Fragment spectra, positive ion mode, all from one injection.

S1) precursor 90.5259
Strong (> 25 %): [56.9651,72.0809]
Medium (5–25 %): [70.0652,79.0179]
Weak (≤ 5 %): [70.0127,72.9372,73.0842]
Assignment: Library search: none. No formula scored well. RT = 113 s

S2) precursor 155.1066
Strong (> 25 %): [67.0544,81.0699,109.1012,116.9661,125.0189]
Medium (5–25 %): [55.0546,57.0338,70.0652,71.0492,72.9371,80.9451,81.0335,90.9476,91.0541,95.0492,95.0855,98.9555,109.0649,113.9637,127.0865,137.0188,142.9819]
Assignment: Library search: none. No formula scored well. Losses from the precursor: CH2O2 to 109.1012, C2H4O2 to 95.0855. Small ions: 127.0865 C6H11N2O+, 109.1012 C8H13+, 109.0649 C7H9O+, 95.0855 C7H11+, 95.0492 C6H7O+, 81.0699 C6H9+, 81.0335 C5H5O+, 71.0492 C4H7O+, 67.0544 C5H7+, 57.0338 C3H5O+, 55.0546 C4H7+. RT = 116 s

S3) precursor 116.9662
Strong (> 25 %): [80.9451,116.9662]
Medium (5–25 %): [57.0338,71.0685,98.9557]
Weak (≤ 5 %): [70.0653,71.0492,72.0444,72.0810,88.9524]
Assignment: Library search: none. No formula scored well. Losses from the precursor: H2O to 98.9557, 2 H2O to 80.9451. RT = 113 s

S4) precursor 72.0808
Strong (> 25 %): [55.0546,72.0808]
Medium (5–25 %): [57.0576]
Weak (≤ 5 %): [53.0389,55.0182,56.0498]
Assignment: Composition C4H10N+; not identified further. RT = 116 s.
Assigned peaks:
72.0808 C4H10N+ (precursor)
56.0498 C3H6N+ loss of CH4
55.0546 C4H7+ loss of NH3

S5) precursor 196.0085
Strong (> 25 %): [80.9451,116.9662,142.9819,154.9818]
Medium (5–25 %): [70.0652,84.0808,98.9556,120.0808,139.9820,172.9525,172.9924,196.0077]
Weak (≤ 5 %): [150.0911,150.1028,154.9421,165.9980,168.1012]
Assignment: Reads as inorganic or metal-containing ion. RT = 114 s

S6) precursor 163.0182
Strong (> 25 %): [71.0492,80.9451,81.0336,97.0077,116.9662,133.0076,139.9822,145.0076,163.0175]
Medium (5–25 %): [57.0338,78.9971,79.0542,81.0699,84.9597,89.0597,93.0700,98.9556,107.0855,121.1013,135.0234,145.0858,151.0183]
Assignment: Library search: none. No formula scored well. Losses from the precursor: H2O to 145.0076, CH2O to 133.0076. Small ions: 71.0492 C4H7O+, 57.0338 C3H5O+. RT = 112 s

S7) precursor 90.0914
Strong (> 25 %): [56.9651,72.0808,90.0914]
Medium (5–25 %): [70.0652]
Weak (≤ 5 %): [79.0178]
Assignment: Tentatively Dimethylethanolamine, CN(C)CCO or a related isomer (C4H11NO, [M+H]+). Class: Organonitrogen compounds. RT = 112 s.
Assigned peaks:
90.0914 C4H12NO+ (precursor)
72.0808 C4H10N+ loss of H2O
Chance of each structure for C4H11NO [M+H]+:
Dimethylethanolamine, CN(C)CCO (0.49)
other (0.51)

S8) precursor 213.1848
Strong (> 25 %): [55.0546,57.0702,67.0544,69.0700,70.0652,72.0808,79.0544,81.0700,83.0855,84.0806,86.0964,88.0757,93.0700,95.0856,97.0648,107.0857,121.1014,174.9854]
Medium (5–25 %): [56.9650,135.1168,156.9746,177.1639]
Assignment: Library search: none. No formula scored well. Losses from the precursor: 2 H2O to 177.1639. Small ions: 97.0648 C6H9O+, 95.0856 C7H11+, 83.0855 C6H11+, 81.0700 C6H9+, 69.0700 C5H9+, 67.0544 C5H7+, 57.0702 C4H9+, 55.0546 C4H7+. RT = 118 s

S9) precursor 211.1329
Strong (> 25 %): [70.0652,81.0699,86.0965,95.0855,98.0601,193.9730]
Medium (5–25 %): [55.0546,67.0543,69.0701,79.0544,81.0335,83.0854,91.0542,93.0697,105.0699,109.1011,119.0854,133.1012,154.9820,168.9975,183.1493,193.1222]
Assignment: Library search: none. No formula scored well. Losses from the precursor: H2O to 193.1222. Small ions: 133.1012 C10H13+, 119.0854 C9H11+, 109.1011 C8H13+, 105.0699 C8H9+, 95.0855 C7H11+, 93.0697 C7H9+, 91.0542 C7H7+, 86.0965 C5H12N+, 83.0854 C6H11+, 81.0699 C6H9+, 81.0335 C5H5O+, 79.0544 C6H7+, 69.0701 C5H9+, 67.0543 C5H7+, 55.0546 C4H7+. RT = 119 s

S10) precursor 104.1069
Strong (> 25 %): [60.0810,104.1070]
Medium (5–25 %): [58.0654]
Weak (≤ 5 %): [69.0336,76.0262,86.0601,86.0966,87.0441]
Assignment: Likely Choline, C[N+](C)(C)CCO (C5H14NO, [M]+). Class: Organonitrogen compounds. RT = 117 s.
Assigned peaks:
104.1070 C5H14NO+ (precursor)
60.0810 C3H10N+ protonated trimethylamine
58.0654 C3H8N+ dimethyliminium
Chance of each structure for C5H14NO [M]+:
Choline, C[N+](C)(C)CCO (0.77)
other (0.23)

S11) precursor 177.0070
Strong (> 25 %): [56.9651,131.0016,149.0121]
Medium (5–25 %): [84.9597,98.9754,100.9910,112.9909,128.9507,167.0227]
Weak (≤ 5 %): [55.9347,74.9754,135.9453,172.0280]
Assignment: Probably not a sample metabolite as such: calcium adduct ion, CaC4H9O5+. RT = 115 s

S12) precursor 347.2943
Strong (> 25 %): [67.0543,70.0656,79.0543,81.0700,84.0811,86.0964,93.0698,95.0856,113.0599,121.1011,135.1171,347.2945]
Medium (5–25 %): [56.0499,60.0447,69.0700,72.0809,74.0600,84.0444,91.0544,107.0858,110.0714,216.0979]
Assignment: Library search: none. No formula scored well. Small ions: 135.1171 C10H15+, 121.1011 C9H13+, 113.0599 C6H9O2+, 110.0714 C5H8N3+, 107.0858 C8H11+, 95.0856 C7H11+, 93.0698 C7H9+, 91.0544 C7H7+, 86.0964 C5H12N+, 84.0811 C5H10N+, 84.0444 C4H6NO+, 81.0700 C6H9+, 79.0543 C6H7+, 74.0600 C3H8NO+, 72.0809 C4H10N+, 70.0656 C4H8N+, 69.0700 C5H9+, 67.0543 C5H7+, 60.0447 C2H6NO+, 56.0499 C3H6N+. RT = 110 s

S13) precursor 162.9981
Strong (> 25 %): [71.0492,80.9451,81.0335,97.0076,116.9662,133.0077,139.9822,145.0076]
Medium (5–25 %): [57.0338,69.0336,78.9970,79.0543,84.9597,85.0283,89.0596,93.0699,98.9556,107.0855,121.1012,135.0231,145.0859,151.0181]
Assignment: Reads as inorganic or metal-containing ion. A better scan would help confirm this. RT = 119 s

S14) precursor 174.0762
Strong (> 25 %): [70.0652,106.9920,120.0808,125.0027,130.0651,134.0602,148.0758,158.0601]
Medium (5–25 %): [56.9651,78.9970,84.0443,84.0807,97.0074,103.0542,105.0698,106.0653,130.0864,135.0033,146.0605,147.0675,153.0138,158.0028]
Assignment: Tentative composition C7H12NO4+. A better scan would help confirm this. Some main peaks are unassigned, so the spectrum may be mixed. RT = 113 s

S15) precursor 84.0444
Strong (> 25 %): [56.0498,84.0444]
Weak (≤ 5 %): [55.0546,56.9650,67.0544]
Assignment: C4H6NO+; most likely C4H5NO as [M+H]+. No structure assigned. A better scan would help confirm this. RT = 114 s.
Assigned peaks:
84.0444 C4H6NO+ (precursor)
56.0498 C3H6N+ loss of CO

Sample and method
Organism: Mus musculus
Instrument: Q Exactive
Preparation in this study: Aqueous-organic mixed extraction of frozen tissue; reverse phase C8 LC, Q Exactive Plus, positive ESI, data-dependent MS2; sulfadimethoxine and sulfachloropyridazine internal standards.
Setting: 7.5 cm from anus
Health: Chagas disease
Material: large intestine tissue
Time: 89 days post infection
Treatment: Trypanosoma cruzi infection
Method: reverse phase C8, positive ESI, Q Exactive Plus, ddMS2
Dataset: Mice GIMap Large-Intestine Positive
Accession: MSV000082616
